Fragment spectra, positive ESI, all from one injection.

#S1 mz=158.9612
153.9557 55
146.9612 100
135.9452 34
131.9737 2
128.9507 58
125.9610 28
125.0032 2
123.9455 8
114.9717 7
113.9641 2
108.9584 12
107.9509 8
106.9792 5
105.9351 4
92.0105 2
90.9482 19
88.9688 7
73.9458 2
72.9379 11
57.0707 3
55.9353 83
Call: Likely inorganic or metal-containing ion. (p = 0.80). tR 8.4 min.

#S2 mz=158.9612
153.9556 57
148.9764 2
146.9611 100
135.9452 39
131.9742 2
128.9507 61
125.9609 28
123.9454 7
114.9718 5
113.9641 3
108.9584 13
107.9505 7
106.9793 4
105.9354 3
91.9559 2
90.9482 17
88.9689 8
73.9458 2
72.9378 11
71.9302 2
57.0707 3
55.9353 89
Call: Likely inorganic or metal-containing ion. (p = 0.80). tR 8.6 min.

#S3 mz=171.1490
171.1488 100 C9H19N2O+ precursor
135.1167 10
93.0704 6 C7H9+
92.0114 8
89.0715 46 C3H9N2O+
83.0860 12 C6H11+
81.0705 10 C6H9+
72.0452 41 C3H6NO+
69.0707 15 C5H9+
66.0981 6
55.0550 6 C4H7+
55.0210 5
Call: Tentatively 3-Cyclohexyl-1,1-dimethylurea, CN(C)C(=O)NC1CCCCC1 (C9H18N2O, [M+H]+). (p = 0.59). tR 8.3 min.
Chance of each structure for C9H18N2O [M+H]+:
3-Cyclohexyl-1,1-dimethylurea, CN(C)C(=O)NC1CCCCC1, p=59%
none of these, p=41%

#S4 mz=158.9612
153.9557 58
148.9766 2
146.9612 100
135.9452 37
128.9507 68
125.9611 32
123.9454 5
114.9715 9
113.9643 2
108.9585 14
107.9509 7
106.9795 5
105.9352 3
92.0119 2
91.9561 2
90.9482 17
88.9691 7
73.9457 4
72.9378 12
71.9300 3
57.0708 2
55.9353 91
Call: Likely inorganic or metal-containing ion. (p = 0.80). tR 8.7 min.

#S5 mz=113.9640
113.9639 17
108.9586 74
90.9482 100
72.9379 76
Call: Reads as iron adduct ion (FeC2H4NO+). (p = 0.97). tR 8.2 min.

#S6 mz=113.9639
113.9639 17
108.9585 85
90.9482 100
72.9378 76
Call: Reads as iron adduct ion (FeC2H4NO+). (p = 0.97). tR 8.3 min.

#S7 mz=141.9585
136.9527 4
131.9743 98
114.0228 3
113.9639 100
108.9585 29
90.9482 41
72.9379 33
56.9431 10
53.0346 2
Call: Likely inorganic or metal-containing ion. (p = 0.80). tR 8.2 min.

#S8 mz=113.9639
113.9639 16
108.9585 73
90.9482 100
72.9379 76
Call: Reads as iron adduct ion (FeC2H4NO+). (p = 0.97). tR 8.7 min.

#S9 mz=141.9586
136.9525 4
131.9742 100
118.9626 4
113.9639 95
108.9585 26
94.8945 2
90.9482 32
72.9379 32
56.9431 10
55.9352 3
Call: Likely inorganic or metal-containing ion. (p = 0.80). tR 8.7 min.

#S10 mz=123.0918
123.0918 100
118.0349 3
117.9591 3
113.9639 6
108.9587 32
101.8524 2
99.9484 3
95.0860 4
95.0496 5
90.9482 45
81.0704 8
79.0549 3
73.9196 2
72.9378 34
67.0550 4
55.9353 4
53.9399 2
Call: Ion formula probably C7H11N2+. May be an in-source fragment. Some main peaks are unassigned, so the spectrum may be mixed. tR 8.2 min.

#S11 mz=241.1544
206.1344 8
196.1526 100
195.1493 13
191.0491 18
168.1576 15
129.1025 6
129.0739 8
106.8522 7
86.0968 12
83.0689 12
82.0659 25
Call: Composition C12H21N2O3+; not identified further. This scan alone may not settle the call. Some main peaks are unassigned, so the spectrum may be mixed. tR 8.5 min.

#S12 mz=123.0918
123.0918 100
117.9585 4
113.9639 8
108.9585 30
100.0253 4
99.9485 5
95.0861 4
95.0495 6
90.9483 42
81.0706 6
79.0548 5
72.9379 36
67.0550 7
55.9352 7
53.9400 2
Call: Ion formula probably C7H11N2+. The call may need more than this one scan. Some main peaks are unassigned, so the spectrum may be mixed. tR 8.6 min.

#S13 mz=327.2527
327.2525 50 C19H35O4+ precursor
127.1116 32 C8H15O+
109.1015 11 C8H13+
62.9575 5
57.0708 100 C4H9+
55.0351 6
Call: Ion formula probably C19H35O4+. tR 8.6 min.

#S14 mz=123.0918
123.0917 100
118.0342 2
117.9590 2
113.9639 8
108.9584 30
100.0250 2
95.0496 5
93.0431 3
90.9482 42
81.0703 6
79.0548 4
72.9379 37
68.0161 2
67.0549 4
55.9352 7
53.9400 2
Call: Ion formula probably C7H11N2+. May be an in-source fragment. Some main peaks are unassigned, so the spectrum may be mixed. tR 8.4 min.

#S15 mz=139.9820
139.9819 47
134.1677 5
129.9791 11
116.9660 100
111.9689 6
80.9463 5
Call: Likely inorganic or metal-containing ion. (p = 0.65). tR 8.2 min.

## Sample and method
Acquired on: Q Exactive
Study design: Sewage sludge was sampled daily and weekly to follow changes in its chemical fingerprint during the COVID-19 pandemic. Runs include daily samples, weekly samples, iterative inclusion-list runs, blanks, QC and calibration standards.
Material: sewage sludge
Method: iterative inclusion list acquisition
Data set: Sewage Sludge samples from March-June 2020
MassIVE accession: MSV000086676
